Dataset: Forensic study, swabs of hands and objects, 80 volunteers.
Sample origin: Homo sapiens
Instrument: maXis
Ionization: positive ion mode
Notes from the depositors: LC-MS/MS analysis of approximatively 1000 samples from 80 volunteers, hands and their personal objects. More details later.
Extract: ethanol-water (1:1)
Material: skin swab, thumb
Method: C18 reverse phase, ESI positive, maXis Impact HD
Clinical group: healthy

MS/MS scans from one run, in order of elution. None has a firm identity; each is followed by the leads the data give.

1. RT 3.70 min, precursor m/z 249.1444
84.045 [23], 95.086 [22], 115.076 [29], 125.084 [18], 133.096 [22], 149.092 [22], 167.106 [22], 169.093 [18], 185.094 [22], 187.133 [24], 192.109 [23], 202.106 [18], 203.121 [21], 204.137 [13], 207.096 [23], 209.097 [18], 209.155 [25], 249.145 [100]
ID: Best ion formula, uncertain: C13H22NaO3+. This scan alone may not settle the call.

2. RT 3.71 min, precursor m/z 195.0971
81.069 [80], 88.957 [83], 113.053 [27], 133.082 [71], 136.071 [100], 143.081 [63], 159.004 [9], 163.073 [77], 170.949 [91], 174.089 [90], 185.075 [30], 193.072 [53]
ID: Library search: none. No confident formula. Low-mass fragments fit 143.081 C6H11N2O2+, 81.069 C6H9+.

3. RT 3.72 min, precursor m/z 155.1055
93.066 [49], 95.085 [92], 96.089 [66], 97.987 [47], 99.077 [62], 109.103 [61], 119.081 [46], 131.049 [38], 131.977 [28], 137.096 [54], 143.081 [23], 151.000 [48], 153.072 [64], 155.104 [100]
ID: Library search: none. No confident formula. Mass differences fit H2O to 137.096, C2H4O2 to 95.085. Low-mass fragments fit 95.085 C7H11+.

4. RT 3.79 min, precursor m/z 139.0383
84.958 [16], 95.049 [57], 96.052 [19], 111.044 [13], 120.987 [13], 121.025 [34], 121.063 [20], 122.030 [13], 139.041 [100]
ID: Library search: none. No confident formula. Mass differences fit CO to 111.044, CO2 to 95.049.

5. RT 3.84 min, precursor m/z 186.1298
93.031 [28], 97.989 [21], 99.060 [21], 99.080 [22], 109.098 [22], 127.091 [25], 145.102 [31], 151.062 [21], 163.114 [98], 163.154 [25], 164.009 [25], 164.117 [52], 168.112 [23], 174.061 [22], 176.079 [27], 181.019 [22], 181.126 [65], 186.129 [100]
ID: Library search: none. No confident formula. Low-mass fragments fit 145.102 C11H13+.

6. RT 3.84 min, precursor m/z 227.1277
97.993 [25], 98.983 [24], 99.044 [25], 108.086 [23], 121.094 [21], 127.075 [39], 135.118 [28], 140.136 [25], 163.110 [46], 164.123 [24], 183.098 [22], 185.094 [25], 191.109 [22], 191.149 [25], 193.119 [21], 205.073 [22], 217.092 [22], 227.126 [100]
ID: Composition C12H19O4+; not identified further. Some main peaks are unassigned, so the spectrum may be mixed.

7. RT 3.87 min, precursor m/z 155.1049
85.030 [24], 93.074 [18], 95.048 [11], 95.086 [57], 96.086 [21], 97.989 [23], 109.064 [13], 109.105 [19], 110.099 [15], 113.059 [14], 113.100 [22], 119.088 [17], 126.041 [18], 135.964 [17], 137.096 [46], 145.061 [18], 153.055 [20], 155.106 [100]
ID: Composition C9H15O2+; not identified further. This scan alone may not settle the call.

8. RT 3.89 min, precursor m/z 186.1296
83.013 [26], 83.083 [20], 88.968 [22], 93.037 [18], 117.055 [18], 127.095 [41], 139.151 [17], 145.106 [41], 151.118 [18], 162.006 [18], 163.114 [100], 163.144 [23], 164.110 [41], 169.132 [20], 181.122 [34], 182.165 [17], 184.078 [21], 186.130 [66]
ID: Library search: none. No confident formula.

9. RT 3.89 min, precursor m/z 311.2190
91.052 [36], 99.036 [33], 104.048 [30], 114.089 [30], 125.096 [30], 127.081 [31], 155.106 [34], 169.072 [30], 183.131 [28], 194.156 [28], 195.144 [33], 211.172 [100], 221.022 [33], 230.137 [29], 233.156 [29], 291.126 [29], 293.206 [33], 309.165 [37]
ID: Best ion formula, uncertain: C18H31O4+. This scan alone may not settle the call. Some main peaks are unassigned, so the spectrum may be mixed.

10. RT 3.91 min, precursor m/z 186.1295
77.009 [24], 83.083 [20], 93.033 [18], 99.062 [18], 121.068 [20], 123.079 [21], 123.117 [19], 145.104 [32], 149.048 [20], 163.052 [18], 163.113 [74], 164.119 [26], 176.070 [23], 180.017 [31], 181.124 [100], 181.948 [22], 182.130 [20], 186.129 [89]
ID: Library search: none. No confident formula. Low-mass fragments fit 123.117 C9H15+.

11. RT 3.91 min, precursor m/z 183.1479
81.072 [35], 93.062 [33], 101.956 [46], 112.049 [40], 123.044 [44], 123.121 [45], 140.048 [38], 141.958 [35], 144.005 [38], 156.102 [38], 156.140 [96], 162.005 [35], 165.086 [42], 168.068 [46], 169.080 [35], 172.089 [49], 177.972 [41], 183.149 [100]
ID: Best ion formula, uncertain: C10H19N2O+. This scan alone may not settle the call. Some main peaks are unassigned, so the spectrum may be mixed.

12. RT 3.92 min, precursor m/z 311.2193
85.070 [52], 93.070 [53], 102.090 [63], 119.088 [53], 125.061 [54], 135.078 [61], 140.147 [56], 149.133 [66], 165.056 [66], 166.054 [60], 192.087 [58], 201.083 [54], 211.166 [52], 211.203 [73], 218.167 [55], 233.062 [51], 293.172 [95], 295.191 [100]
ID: Best ion formula, uncertain: C18H31O4+. This scan alone may not settle the call. Some main peaks are unassigned, so the spectrum may be mixed.

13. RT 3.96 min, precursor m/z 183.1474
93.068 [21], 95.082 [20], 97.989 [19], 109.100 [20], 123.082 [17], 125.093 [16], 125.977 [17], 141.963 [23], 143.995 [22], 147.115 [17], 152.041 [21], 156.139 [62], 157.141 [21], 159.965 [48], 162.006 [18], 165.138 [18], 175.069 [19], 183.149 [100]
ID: Best ion formula, uncertain: C10H19N2O+. This scan alone may not settle the call. Some main peaks are unassigned, so the spectrum may be mixed.

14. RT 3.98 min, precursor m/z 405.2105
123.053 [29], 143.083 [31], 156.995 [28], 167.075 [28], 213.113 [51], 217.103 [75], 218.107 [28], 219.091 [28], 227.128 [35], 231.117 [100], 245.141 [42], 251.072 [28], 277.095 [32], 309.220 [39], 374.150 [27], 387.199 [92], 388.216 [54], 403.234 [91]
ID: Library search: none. No confident formula. Mass differences fit H2O to 387.199.

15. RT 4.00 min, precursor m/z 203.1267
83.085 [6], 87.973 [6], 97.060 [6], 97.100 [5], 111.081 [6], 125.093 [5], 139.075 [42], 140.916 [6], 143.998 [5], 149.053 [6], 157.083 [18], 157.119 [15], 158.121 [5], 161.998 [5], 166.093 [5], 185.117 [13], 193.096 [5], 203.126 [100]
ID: Composition C10H19O4+; not identified further.

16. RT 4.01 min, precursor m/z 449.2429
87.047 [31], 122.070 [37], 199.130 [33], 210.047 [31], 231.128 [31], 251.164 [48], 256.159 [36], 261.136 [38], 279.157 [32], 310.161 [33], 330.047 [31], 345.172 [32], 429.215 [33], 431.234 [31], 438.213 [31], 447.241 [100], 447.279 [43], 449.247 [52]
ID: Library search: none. No confident formula. Mass differences fit H2O to 431.234.

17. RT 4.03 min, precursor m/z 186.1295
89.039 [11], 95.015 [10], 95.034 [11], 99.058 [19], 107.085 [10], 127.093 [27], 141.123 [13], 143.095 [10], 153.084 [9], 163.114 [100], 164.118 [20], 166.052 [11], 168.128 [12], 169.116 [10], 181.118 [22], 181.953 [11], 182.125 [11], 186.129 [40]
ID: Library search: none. No confident formula. Low-mass fragments fit 89.039 C7H5+.

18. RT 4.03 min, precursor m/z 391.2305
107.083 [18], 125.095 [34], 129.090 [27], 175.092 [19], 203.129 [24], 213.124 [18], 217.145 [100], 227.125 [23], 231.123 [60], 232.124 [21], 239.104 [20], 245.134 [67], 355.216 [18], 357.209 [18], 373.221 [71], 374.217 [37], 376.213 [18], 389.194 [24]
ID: Best ion formula, uncertain: C20H33F2O5+. This scan alone may not settle the call.

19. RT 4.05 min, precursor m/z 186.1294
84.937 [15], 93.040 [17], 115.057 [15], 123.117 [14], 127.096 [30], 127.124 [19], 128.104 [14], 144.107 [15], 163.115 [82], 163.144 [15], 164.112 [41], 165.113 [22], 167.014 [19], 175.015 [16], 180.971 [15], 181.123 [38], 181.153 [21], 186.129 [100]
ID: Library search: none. No confident formula.

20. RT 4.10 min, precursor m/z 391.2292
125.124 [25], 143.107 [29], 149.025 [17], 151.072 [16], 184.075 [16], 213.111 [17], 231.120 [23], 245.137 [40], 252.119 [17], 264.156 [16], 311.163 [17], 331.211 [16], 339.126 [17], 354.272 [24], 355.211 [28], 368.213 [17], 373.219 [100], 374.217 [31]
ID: Best ion formula, uncertain: C20H33F2O5+. This scan alone may not settle the call.

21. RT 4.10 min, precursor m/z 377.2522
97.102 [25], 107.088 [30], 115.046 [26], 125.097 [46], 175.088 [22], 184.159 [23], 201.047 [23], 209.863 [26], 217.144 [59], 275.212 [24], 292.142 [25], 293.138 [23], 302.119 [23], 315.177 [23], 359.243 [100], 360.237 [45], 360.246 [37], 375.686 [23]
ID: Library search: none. No confident formula. Mass differences fit H2O to 359.243. Low-mass fragments fit 97.102 C7H13+.

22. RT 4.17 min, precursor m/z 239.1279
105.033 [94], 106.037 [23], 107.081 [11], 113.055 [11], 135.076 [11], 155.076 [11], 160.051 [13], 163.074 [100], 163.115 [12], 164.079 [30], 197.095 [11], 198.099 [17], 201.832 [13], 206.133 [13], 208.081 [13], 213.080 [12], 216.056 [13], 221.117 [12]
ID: Fragment formulas: 221.117 C13H17O3+, 163.074 C10H11O2+, 105.033 C7H5O+. Likely formula C13H18O4 ([M+H]+, ion C13H19O4+).

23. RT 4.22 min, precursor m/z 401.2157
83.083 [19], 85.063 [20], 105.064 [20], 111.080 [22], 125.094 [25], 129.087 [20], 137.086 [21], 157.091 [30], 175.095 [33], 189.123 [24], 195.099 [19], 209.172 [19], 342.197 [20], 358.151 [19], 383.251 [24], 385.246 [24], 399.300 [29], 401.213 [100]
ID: Best ion formula, uncertain: C20H33O8+. Another ion of the same compound would help confirm this. Some main peaks are unassigned, so the spectrum may be mixed.

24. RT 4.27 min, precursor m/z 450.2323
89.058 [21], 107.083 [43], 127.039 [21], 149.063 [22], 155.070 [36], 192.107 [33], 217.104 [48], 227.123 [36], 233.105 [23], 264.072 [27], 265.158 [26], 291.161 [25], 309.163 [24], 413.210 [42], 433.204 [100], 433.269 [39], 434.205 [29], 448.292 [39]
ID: Composition C20H36NO10+; not identified further. This scan alone may not settle the call.

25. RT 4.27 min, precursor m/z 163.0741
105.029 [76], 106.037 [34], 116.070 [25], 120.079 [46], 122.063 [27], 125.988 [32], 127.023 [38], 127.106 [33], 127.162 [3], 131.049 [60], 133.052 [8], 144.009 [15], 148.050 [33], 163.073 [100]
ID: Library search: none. No confident formula. Mass differences fit CH4O to 131.049.
